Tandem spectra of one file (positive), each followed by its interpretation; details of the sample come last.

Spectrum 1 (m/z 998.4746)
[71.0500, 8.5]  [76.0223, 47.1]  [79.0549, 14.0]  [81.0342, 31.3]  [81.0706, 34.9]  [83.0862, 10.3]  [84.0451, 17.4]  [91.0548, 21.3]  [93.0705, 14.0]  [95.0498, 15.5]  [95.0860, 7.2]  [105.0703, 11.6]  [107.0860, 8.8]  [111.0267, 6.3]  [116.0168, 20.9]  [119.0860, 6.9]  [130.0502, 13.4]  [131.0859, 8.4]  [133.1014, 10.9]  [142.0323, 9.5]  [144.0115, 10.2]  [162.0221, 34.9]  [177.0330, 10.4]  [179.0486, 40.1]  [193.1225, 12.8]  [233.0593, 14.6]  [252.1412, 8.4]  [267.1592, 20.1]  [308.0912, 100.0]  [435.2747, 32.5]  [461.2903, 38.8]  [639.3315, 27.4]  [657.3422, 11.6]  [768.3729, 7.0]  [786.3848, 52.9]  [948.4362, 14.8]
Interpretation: Fragments with one fitting formula: 133.1014 C10H13+, 131.0859 C10H11+, 130.0502 C5H8NO3+, 119.0860 C9H11+, 107.0860 C8H11+, 105.0703 C8H9+, 95.0860 C7H11+, 95.0498 C6H7O+, 93.0705 C7H9+, 91.0548 C7H7+, 84.0451 C4H6NO+, 83.0862 C6H11+, 81.0706 C6H9+, 81.0342 C5H5O+, 79.0549 C6H7+. Often a marker: 91.0548 (benzyl or tropylium), 84.0451 (glutamate or glutamine fragment); isomers are possible. No formula scored well. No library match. CE 27.5.

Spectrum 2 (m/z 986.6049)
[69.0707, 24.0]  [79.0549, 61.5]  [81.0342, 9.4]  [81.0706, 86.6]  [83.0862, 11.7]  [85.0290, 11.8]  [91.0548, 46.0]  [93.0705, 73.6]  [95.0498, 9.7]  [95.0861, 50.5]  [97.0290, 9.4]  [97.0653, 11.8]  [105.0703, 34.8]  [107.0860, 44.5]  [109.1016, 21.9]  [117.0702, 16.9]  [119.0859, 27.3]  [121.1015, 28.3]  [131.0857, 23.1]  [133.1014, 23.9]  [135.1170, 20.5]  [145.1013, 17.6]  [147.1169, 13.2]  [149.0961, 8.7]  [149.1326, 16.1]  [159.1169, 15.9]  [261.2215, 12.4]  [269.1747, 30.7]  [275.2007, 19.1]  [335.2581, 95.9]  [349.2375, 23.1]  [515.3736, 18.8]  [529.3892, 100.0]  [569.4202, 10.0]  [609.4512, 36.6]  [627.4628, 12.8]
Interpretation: Fragments with one fitting formula: 159.1169 C12H15+, 149.1326 C11H17+, 149.0961 C10H13O+, 147.1169 C11H15+, 145.1013 C11H13+, 135.1170 C10H15+, 133.1014 C10H13+, 131.0857 C10H11+, 121.1015 C9H13+, 119.0859 C9H11+, 117.0702 C9H9+, 109.1016 C8H13+, 107.0860 C8H11+, 105.0703 C8H9+, 97.0653 C6H9O+, 97.0290 C5H5O2+, 95.0861 C7H11+, 95.0498 C6H7O+, 93.0705 C7H9+, 91.0548 C7H7+, 85.0290 C4H5O2+, 83.0862 C6H11+, 81.0706 C6H9+, 81.0342 C5H5O+, 79.0549 C6H7+. Often a marker: 91.0548 (benzyl or tropylium); isomers are possible. No formula scored well. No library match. CE 27.5.

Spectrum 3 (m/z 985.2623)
[69.0344, 5.3][C4H5O+]  [91.0549, 6.1][C7H7+]  [119.0495, 16.3][C8H7O+]  [127.0393, 2.7]  [147.0442, 100.0][C9H7O2+]  [167.0341, 4.4][C8H7O4+]  [185.0447, 24.7][C8H9O5+]  [291.0865, 6.6][C15H15O6+]  [309.0970, 22.9][C15H17O7+]
Interpretation: Ion C46H49O24+, likely [M+H-2H2O]+ of C46H52O26; structure open. CE 27.5.

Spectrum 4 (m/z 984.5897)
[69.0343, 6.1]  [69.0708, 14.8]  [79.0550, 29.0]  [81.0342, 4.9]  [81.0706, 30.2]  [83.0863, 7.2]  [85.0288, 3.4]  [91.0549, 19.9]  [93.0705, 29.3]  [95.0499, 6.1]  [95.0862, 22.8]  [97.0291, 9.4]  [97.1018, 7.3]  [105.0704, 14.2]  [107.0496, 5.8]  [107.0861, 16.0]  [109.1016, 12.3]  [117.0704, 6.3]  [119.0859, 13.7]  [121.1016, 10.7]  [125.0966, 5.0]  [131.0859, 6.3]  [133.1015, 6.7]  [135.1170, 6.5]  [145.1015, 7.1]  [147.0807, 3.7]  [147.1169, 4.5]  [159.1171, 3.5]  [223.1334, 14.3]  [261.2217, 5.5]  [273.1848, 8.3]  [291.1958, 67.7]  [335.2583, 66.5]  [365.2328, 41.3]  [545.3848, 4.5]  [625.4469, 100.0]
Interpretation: Fragments with one fitting formula: 145.1015 C11H13+, 135.1170 C10H15+, 133.1015 C10H13+, 131.0859 C10H11+, 121.1016 C9H13+, 119.0859 C9H11+, 117.0704 C9H9+, 109.1016 C8H13+, 107.0861 C8H11+, 107.0496 C7H7O+, 105.0704 C8H9+, 97.1018 C7H13+, 97.0291 C5H5O2+, 95.0862 C7H11+, 95.0499 C6H7O+, 93.0705 C7H9+, 91.0549 C7H7+, 83.0863 C6H11+, 81.0706 C6H9+, 79.0550 C6H7+. Often a marker: 91.0549 (benzyl or tropylium); isomers are possible. No formula scored well. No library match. CE 27.5.

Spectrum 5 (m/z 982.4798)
[71.0500, 23.5][C4H7O+]  [76.0223, 41.0]  [79.0550, 28.0][C6H7+]  [81.0706, 63.5][C6H9+]  [84.0451, 24.8]  [91.0548, 32.1][C7H7+]  [93.0705, 35.3][C7H9+]  [95.0861, 13.4][C7H11+]  [97.0112, 15.2]  [105.0704, 17.4][C8H9+]  [107.0861, 22.0][C8H11+]  [111.0267, 20.8]  [116.0169, 33.7]  [129.0658, 12.7]  [131.0858, 13.6][C10H11+]  [133.1014, 23.3][C10H13+]  [142.0323, 15.7]  [144.0114, 13.3]  [149.1327, 20.5][C11H17+]  [159.1169, 15.6][C12H15+]  [162.0222, 33.1]  [177.1276, 15.5][C12H17O+]  [179.0487, 21.5][C13H7O+]  [252.1408, 25.3]  [269.1754, 12.5][C15H25O4+]  [270.1515, 16.3]  [301.2013, 12.3][C16H29O5+]  [308.0909, 12.0][C15H16O7+•]  [641.3466, 48.9][C40H49O7+]  [673.3732, 92.4][C41H53O8+]  [691.3837, 17.3][C41H55O9+]  [745.3924, 14.7][C36H59NO15+•]  [770.3893, 85.5][C45H56NO10+]  [802.4163, 31.9][C46H60NO11+]  [820.4262, 100.0][C46H62NO12+]  [982.4800, 24.3][precursor]
Interpretation: Tentative composition C52H72NO17+. CE 27.5.

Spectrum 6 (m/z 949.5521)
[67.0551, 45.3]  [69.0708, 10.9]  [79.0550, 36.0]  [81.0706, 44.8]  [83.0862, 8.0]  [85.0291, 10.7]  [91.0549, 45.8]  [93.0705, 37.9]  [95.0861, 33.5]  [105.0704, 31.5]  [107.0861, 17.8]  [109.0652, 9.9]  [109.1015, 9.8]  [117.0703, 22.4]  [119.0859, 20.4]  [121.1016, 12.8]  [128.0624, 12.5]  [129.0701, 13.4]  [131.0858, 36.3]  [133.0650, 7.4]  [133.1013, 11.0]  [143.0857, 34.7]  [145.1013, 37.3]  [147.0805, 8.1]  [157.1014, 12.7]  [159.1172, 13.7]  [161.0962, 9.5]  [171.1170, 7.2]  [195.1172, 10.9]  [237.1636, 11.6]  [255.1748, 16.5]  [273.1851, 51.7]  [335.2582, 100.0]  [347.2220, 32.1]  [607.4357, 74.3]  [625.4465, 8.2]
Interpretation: Fragments with one fitting formula: 171.1170 C13H15+, 159.1172 C12H15+, 157.1014 C12H13+, 145.1013 C11H13+, 143.0857 C11H11+, 133.1013 C10H13+, 131.0858 C10H11+, 129.0701 C10H9+, 121.1016 C9H13+, 119.0859 C9H11+, 117.0703 C9H9+, 109.1015 C8H13+, 109.0652 C7H9O+, 107.0861 C8H11+, 105.0704 C8H9+, 95.0861 C7H11+, 93.0705 C7H9+, 91.0549 C7H7+, 85.0291 C4H5O2+, 83.0862 C6H11+, 81.0706 C6H9+, 79.0550 C6H7+. Often a marker: 91.0549 (benzyl or tropylium); isomers are possible. No formula scored well. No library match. CE 27.5.

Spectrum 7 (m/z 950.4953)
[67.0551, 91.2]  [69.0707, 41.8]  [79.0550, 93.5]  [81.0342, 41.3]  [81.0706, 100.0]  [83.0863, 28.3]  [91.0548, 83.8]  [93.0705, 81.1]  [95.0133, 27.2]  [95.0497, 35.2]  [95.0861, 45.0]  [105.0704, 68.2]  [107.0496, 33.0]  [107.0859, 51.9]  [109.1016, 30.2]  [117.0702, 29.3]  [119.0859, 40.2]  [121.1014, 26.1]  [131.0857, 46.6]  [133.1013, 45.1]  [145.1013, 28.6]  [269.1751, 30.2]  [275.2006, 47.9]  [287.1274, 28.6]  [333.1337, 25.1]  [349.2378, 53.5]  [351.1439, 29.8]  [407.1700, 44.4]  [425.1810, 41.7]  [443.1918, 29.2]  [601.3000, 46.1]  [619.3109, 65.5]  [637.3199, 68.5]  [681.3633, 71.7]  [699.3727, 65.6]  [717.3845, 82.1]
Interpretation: Fragments with one fitting formula: 145.1013 C11H13+, 133.1013 C10H13+, 131.0857 C10H11+, 121.1014 C9H13+, 119.0859 C9H11+, 117.0702 C9H9+, 109.1016 C8H13+, 107.0859 C8H11+, 107.0496 C7H7O+, 105.0704 C8H9+, 95.0861 C7H11+, 95.0497 C6H7O+, 95.0133 C5H3O2+, 93.0705 C7H9+, 91.0548 C7H7+, 83.0863 C6H11+, 81.0706 C6H9+, 81.0342 C5H5O+, 79.0550 C6H7+, 69.0707 C5H9+. Often a marker: 91.0548 (benzyl or tropylium); isomers are possible. No formula scored well. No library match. CE 27.5.

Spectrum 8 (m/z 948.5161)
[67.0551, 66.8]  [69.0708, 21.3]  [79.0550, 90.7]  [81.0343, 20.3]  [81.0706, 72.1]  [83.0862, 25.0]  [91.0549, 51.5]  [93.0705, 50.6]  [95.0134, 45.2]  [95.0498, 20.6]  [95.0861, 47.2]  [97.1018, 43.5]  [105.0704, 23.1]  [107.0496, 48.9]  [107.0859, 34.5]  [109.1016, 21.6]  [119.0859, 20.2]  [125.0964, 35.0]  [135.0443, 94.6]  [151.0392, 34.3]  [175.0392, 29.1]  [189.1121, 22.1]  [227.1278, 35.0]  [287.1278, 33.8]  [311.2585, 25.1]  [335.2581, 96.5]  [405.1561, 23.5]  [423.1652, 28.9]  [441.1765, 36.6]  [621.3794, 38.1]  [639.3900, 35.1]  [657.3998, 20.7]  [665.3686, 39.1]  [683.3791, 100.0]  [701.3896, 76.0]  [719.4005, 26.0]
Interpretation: Fragments with one fitting formula: 125.0964 C8H13O+, 119.0859 C9H11+, 109.1016 C8H13+, 107.0859 C8H11+, 107.0496 C7H7O+, 105.0704 C8H9+, 97.1018 C7H13+, 95.0861 C7H11+, 95.0498 C6H7O+, 95.0134 C5H3O2+, 93.0705 C7H9+, 91.0549 C7H7+, 83.0862 C6H11+, 81.0706 C6H9+, 81.0343 C5H5O+, 79.0550 C6H7+. Often a marker: 91.0549 (benzyl or tropylium); isomers are possible. No formula scored well. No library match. CE 27.5.

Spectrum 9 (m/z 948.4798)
[67.0551, 48.4][C5H7+]  [69.0707, 29.6][C5H9+]  [79.0549, 35.4][C6H7+]  [81.0342, 24.6][C5H5O+]  [81.0706, 40.0][C6H9+]  [83.0863, 14.3][C6H11+]  [91.0548, 39.8][C7H7+]  [93.0704, 28.2][C7H9+]  [95.0496, 15.7][C6H7O+]  [95.0860, 19.6][C7H11+]  [97.1017, 18.3][C7H13+]  [105.0704, 24.6][C8H9+]  [107.0496, 14.4][C7H7O+]  [107.0859, 22.6][C8H11+]  [109.1015, 24.8][C8H13+]  [117.0701, 18.1][C9H9+]  [119.0857, 21.9][C9H11+]  [125.0964, 13.5][C8H13O+]  [129.0697, 13.7][C10H9+]  [131.0858, 17.7][C10H11+]  [133.1013, 20.7][C10H13+]  [147.0440, 16.4][C9H7O2+]  [147.0805, 12.7][C10H11O+]  [223.1325, 18.6][C13H19O3+]  [273.1848, 20.4][C18H25O2+]  [287.1273, 26.2][C17H19O4+]  [291.1954, 100.0][C18H27O3+]  [315.1236, 14.6][C18H19O5+]  [333.1330, 20.1][C18H21O6+]  [365.2325, 71.9][C21H33O5+]  [407.1702, 37.2][C21H27O8+]  [425.1807, 24.5][C21H29O9+]  [679.3455, 18.1]  [697.3579, 98.4]  [715.3689, 65.5]  [733.3795, 47.8]
Interpretation: Tentative composition C45H74NO20+. CE 27.5.

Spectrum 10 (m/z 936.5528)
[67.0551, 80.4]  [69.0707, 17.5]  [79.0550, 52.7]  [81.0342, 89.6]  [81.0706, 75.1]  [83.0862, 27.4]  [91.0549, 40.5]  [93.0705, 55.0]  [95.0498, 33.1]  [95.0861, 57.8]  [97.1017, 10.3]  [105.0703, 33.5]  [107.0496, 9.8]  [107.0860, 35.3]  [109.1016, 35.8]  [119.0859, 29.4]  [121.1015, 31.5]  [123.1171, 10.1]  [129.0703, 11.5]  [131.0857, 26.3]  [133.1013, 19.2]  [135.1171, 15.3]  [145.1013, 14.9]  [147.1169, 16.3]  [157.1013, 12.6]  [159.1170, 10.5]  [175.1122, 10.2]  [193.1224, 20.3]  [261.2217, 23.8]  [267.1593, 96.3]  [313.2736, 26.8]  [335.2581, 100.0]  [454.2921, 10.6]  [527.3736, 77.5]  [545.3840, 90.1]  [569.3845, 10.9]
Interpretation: Fragments with one fitting formula: 159.1170 C12H15+, 157.1013 C12H13+, 147.1169 C11H15+, 145.1013 C11H13+, 135.1171 C10H15+, 133.1013 C10H13+, 131.0857 C10H11+, 129.0703 C10H9+, 123.1171 C9H15+, 121.1015 C9H13+, 119.0859 C9H11+, 109.1016 C8H13+, 107.0860 C8H11+, 107.0496 C7H7O+, 105.0703 C8H9+, 97.1017 C7H13+, 95.0861 C7H11+, 95.0498 C6H7O+, 93.0705 C7H9+, 91.0549 C7H7+, 83.0862 C6H11+, 81.0706 C6H9+, 81.0342 C5H5O+, 79.0550 C6H7+, 69.0707 C5H9+. Often a marker: 91.0549 (benzyl or tropylium); isomers are possible. No formula scored well. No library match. CE 27.5.

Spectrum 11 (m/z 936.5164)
[67.0551, 43.2][C5H7+]  [69.0707, 9.6][C5H9+]  [79.0549, 22.3][C6H7+]  [81.0706, 40.7][C6H9+]  [83.0863, 6.3][C6H11+]  [85.0291, 9.5][C4H5O2+]  [91.0396, 4.7][C3H7O3+]  [91.0548, 31.0][C7H7+]  [93.0705, 26.6][C7H9+]  [95.0496, 5.9][C6H7O+]  [95.0861, 26.4][C7H11+]  [105.0704, 22.4][C8H9+]  [107.0859, 26.0][C8H11+]  [109.1016, 31.8][C8H13+]  [117.0702, 5.1][C9H9+]  [119.0859, 10.3][C9H11+]  [121.1016, 13.1][C9H13+]  [123.1172, 7.6][C9H15+]  [131.0856, 8.1][C10H11+]  [133.1013, 64.9][C10H13+]  [135.1170, 8.6][C10H15+]  [143.0858, 5.0][C11H11+]  [151.1118, 25.9][C10H15O+]  [161.0961, 12.6][C11H13O+]  [169.1231, 4.7][C10H17O2+]  [179.1069, 10.4][C11H15O2+]  [184.0734, 5.3]  [215.1281, 14.2][C11H19O4+]  [253.1436, 17.6][C14H21O4+]  [261.2215, 18.7][C18H29O+]  [271.1540, 5.0][C14H23O5+]  [317.1596, 72.0][C15H25O7+]  [335.2581, 100.0][C21H35O3+]  [531.3679, 8.4][C32H51O6+]  [577.3739, 62.5][C33H53O8+]  [595.3835, 5.2][C33H55O9+]
Interpretation: Tentative composition C45H78NO19+. CE 27.5.

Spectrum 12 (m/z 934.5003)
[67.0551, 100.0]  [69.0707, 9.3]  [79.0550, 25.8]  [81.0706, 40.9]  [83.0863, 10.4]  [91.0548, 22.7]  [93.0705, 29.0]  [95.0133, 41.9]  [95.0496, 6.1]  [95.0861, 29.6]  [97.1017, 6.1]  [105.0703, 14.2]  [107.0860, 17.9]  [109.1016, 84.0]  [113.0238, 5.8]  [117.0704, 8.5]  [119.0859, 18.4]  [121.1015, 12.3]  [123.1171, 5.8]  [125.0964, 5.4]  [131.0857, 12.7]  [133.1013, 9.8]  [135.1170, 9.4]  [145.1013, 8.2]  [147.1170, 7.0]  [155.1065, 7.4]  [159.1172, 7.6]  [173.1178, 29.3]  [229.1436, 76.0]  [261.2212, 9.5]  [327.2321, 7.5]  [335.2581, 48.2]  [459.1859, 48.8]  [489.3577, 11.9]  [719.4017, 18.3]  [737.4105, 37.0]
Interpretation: Fragments with one fitting formula: 173.1178 C9H17O3+, 159.1172 C12H15+, 147.1170 C11H15+, 145.1013 C11H13+, 135.1170 C10H15+, 133.1013 C10H13+, 131.0857 C10H11+, 125.0964 C8H13O+, 123.1171 C9H15+, 121.1015 C9H13+, 119.0859 C9H11+, 117.0704 C9H9+, 113.0238 C5H5O3+, 109.1016 C8H13+, 107.0860 C8H11+, 105.0703 C8H9+, 97.1017 C7H13+, 95.0861 C7H11+, 95.0496 C6H7O+, 95.0133 C5H3O2+, 93.0705 C7H9+, 91.0548 C7H7+, 83.0863 C6H11+, 81.0706 C6H9+, 79.0550 C6H7+, 69.0707 C5H9+. Often a marker: 91.0548 (benzyl or tropylium); isomers are possible. No formula scored well. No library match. CE 27.5.

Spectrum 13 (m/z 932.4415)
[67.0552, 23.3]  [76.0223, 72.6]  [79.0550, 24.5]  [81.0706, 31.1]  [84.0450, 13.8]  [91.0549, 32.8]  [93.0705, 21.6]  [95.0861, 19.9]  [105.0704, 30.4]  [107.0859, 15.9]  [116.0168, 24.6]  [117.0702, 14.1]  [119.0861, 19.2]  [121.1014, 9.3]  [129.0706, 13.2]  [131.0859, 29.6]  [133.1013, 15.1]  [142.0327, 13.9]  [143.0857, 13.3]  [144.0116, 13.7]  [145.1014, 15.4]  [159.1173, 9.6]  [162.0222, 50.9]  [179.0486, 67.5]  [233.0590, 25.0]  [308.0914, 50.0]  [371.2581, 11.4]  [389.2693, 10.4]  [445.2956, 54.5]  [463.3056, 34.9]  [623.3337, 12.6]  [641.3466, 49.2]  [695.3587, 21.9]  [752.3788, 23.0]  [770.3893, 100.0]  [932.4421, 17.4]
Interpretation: Mass differences fit C6H10O5 to 770.3893, C6H12O6 to 752.3788. Fragments with one fitting formula: 159.1173 C12H15+, 145.1014 C11H13+, 143.0857 C11H11+, 133.1013 C10H13+, 131.0859 C10H11+, 129.0706 C10H9+, 121.1014 C9H13+, 119.0861 C9H11+, 117.0702 C9H9+, 107.0859 C8H11+, 105.0704 C8H9+, 95.0861 C7H11+, 93.0705 C7H9+, 91.0549 C7H7+, 84.0450 C4H6NO+, 81.0706 C6H9+, 79.0550 C6H7+. Often a marker: 91.0549 (benzyl or tropylium); isomers are possible. No formula scored well. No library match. CE 27.5.

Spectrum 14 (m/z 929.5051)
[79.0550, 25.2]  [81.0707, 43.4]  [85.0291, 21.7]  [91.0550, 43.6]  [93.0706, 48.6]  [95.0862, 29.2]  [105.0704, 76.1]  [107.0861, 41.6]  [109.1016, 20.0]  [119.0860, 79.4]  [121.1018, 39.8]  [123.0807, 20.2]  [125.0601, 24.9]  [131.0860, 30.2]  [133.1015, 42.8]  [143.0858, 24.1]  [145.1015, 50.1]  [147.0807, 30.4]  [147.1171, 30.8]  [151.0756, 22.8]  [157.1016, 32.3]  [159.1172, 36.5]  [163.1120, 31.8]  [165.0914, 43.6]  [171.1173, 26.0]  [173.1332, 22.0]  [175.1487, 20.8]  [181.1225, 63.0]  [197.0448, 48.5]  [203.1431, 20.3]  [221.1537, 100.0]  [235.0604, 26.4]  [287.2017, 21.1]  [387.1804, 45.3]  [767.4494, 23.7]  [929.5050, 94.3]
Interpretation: Fragments with one fitting formula: 173.1332 C13H17+, 171.1173 C13H15+, 163.1120 C11H15O+, 159.1172 C12H15+, 157.1016 C12H13+, 147.1171 C11H15+, 145.1015 C11H13+, 143.0858 C11H11+, 133.1015 C10H13+, 131.0860 C10H11+, 125.0601 C7H9O2+, 123.0807 C8H11O+, 121.1018 C9H13+, 119.0860 C9H11+, 109.1016 C8H13+, 107.0861 C8H11+, 105.0704 C8H9+, 95.0862 C7H11+, 93.0706 C7H9+, 91.0550 C7H7+, 85.0291 C4H5O2+, 81.0707 C6H9+, 79.0550 C6H7+. Often a marker: 91.0550 (benzyl or tropylium); isomers are possible. No formula scored well. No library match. CE 27.5.

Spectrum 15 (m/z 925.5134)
[67.0552, 2.8][C5H7+]  [69.0344, 4.0][C4H5O+]  [71.0501, 0.9][C4H7O+]  [73.0293, 4.2][C3H5O2+]  [79.0551, 2.0][C6H7+]  [81.0343, 1.9][C5H5O+]  [81.0706, 4.0][C6H9+]  [85.0292, 5.3][C4H5O2+]  [91.0398, 3.7][C3H7O3+]  [91.0548, 2.3][C7H7+]  [93.0705, 2.7][C7H9+]  [95.0861, 2.3][C7H11+]  [97.0290, 5.7][C5H5O2+]  [99.0446, 1.0][C5H7O2+]  [101.0240, 1.5][C4H5O3+]  [105.0701, 0.8][C8H9+]  [107.0863, 1.0][C8H11+]  [109.0292, 0.8][C6H5O2+]  [109.1018, 1.0][C8H13+]  [121.1017, 0.8][C9H13+]  [127.0395, 2.5][C6H7O3+]  [133.1015, 1.3][C10H13+]  [135.1174, 0.9][C10H15+]  [185.0432, 0.7][C6H10NaO5+]  [203.0531, 0.8][C6H12NaO6+]  [243.0854, 1.3][C9H16NaO6+]  [267.1584, 1.2][C15H23O4+]  [347.0963, 2.7][C12H20NaO10+]  [365.1076, 1.1]  [405.1380, 5.3][C15H26NaO11+]  [485.2360, 4.8][C22H38NaO10+]  [519.2935, 6.6][C27H44NaO8+]  [647.2879, 3.4][C28H48NaO15+]  [681.3456, 6.4][C33H54NaO13+]  [763.4612, 1.9][C40H68NaO12+]  [925.5139, 100.0][precursor]
Interpretation: Tentative composition C46H78NaO17+. CE 27.5.

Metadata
Study organism: Pleuropterus multiflorus
Acquired on: Q Exactive
Study: Reference metabolome of Pleuropterus multiflorus, several tissues, redundant spectra removed
